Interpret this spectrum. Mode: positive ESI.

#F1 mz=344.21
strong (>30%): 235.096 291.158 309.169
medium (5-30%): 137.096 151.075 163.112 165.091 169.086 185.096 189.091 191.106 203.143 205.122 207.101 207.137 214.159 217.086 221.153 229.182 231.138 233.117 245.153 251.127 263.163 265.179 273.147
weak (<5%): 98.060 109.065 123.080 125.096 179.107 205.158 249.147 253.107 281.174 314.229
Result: Likely calcium adduct ion: CaC16H34NO4+. Confidence 0.55. RT = 8.1 min
